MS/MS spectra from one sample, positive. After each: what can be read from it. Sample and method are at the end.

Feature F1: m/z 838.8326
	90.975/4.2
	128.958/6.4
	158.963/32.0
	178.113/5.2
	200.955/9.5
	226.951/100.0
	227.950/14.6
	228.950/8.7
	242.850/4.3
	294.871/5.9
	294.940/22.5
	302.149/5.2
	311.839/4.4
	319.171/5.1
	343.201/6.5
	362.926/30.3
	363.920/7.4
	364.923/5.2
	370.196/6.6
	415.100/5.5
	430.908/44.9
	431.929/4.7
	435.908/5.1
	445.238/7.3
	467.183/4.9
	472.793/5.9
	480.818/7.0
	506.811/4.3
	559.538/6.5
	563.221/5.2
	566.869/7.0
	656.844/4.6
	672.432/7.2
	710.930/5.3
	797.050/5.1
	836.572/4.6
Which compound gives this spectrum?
Probably not a sample metabolite as such: salt cluster ion, C12H8O20F6Na11+. A better scan would help confirm this. (p = 0.83). Elutes at 7.0 min.

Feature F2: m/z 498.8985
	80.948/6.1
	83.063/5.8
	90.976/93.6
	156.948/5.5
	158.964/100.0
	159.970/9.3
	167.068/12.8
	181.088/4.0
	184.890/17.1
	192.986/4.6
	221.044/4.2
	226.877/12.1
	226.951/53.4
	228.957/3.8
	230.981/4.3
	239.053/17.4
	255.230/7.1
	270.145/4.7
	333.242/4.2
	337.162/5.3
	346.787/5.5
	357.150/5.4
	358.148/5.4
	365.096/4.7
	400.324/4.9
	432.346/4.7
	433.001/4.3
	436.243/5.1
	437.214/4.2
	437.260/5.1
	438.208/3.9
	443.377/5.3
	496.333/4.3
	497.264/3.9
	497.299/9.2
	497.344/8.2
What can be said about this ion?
Likely inorganic or metal-containing ion. (p = 0.80). Elutes at 7.0 min.

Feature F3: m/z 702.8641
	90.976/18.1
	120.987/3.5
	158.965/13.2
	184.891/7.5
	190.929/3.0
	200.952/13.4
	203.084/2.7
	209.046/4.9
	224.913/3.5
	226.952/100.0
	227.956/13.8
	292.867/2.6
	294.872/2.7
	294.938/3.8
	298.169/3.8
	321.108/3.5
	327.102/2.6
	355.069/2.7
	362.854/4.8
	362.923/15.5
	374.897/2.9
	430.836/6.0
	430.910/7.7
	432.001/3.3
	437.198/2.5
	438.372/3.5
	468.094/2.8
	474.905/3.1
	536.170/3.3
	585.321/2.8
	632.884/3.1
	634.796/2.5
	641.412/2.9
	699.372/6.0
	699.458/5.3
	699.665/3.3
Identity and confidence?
Probably not a sample metabolite as such: salt cluster ion, C7H14O21P2Na9+. (p = 0.82). Elutes at 7.0 min.

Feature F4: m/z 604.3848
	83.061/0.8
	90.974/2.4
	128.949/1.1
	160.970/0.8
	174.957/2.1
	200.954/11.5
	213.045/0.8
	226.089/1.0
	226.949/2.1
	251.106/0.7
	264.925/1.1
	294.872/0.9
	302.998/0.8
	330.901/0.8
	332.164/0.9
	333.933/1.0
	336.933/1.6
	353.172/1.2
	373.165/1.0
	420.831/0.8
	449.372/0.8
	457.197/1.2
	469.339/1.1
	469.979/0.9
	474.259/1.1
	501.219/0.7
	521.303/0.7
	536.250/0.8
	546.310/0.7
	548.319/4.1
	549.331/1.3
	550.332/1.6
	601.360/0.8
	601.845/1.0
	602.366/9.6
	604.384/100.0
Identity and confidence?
Precursor loses C4H8 to 548.319. Small ions: 83.061 C4H7N2+. Elutes at 7.0 min.

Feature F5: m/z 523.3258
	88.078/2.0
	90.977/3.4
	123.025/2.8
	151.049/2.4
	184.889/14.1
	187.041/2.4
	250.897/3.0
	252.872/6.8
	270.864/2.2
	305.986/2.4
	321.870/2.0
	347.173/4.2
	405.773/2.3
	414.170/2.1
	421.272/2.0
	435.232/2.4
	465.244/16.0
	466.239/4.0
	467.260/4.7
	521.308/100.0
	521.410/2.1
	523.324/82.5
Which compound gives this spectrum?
Tentative composition C27H48NaO8+. A better scan would help confirm this. Elutes at 7.0 min.

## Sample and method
Sample origin: Cutibacterium acnes
Acquired on: maXis
Study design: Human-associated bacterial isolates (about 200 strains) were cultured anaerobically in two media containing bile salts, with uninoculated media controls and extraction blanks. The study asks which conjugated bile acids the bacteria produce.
Extract: methanol
Material: bacterial culture
Medium: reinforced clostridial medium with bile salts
Time: 72 h anaerobic incubation
Method: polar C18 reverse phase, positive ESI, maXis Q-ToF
Strain: Propionibacterium acnes HL005PA4
Dataset: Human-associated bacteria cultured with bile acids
